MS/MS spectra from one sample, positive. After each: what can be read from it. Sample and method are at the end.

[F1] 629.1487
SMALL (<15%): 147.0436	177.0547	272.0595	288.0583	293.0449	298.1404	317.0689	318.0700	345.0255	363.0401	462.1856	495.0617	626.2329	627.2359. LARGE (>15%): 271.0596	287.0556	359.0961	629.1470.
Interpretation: [M+Na]+ of C28H30O15; a weak lead is 6''-Acetylapiin, CC(=O)OCC1OC(Oc2cc(O)c3c(=O)cc(-c4ccc(O)cc4)oc3c2)C(OC2OCC(O)(CO)C2O)C(O)C1O or something close to it. Estimated probability 0.51. Retention time: 274 s.
Candidates for C28H30O15 [M+Na]+, with the chance of each: 6''-Acetylapiin, CC(=O)OCC1OC(Oc2cc(O)c3c(=O)cc(-c4ccc(O)cc4)oc3c2)C(OC2OCC(O)(CO)C2O)C(O)C1O (0.36); CC(=O)OC1C(Oc2cc(O)c3c(=O)cc(-c4ccc(O)cc4)oc3c2)OC(COC2OCC(O)(CO)C2O)C(O)C1O (0.11); other (0.53)
Assigned peaks: 147.0436 = C9H7O2+; 177.0547 = C10H9O3+; 271.0596 = C15H11O5+; 287.0556 = C15H11O6+; 293.0449 = C17H9O5+; 298.1404 = C15H22O6+•; 345.0255 = C16H9O9+; 359.0961 = C13H20NaO10+; 363.0401 = C9H15O15+; 629.1470 = C28H30NaO15+ (precursor)

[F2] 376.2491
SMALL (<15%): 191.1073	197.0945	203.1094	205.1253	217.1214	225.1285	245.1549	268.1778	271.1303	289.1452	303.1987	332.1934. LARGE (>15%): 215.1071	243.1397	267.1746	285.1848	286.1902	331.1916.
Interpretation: Losses from the precursor: C2H7N to 331.1916, C3H9NO2 to 285.1848. Tentative formulas, best first: C22H34NO4+, score 0.70. If C22H34NO4+: assigned ions: 331.1916 C20H27O4+, 285.1848 C19H25O2+, 267.1746 C19H23O+, 215.1071 C14H15O2+, 191.1073 C12H15O2+. Retention time: 397 s.

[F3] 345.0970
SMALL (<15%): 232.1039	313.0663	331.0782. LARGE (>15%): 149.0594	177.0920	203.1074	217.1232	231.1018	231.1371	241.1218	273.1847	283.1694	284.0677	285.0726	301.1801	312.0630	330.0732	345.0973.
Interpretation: [M+H]+ of C18H16O7; a weak lead is Eupatorin, COc1ccc(-c2cc(=O)c3c(O)c(OC)c(OC)cc3o2)cc1O or something close to it. This scan alone may not settle the call. Estimated probability 0.62. Retention time: 332 s.
Candidates for C18H16O7 [M+H]+, with the chance of each: Cirsilineol, COc1cc(-c2cc(=O)c3c(O)c(OC)c(OC)cc3o2)ccc1O (0.18); Eupatorin, COc1ccc(-c2cc(=O)c3c(O)c(OC)c(OC)cc3o2)cc1O (0.10); other (0.72)
Assigned peaks: 149.0594 = C9H9O2+; 177.0920 = C11H13O2+; 231.1018 = C14H15O3+; 284.0677 = C16H12O5+•; 312.0630 = C17H12O6+•; 330.0732 = C17H14O7+•; 345.0973 = C18H17O7+ (precursor)

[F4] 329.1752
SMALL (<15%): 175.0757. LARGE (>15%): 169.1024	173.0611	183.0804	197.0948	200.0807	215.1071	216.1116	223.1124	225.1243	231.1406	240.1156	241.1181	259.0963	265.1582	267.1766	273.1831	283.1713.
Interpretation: Best ion formula, uncertain: C20H25O4+. The call may need more than this one scan. Retention time: 343 s.

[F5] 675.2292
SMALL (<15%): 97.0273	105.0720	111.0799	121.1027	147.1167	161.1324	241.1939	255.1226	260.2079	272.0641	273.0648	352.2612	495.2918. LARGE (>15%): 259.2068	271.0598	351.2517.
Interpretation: Best ion formula, uncertain: C33H39O15+. Estimated probability 0.61. Retention time: 330 s.
Assigned peaks: 259.2068 = C18H27O+; 271.0598 = C15H11O5+

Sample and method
Source given for the study: food metagenome
Mass spectrometer: maXis
Preparation in this study: Standard ethanol extraction; C18 reversed-phase UHPLC on a Bruker maXis Impact, positive-mode LC-MS/MS.
Extract: ethanol
Method: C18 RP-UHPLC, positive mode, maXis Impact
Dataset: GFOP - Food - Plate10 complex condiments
Keywords: Global FoodOmics, GFOP, food, complex, condiment, metabolome
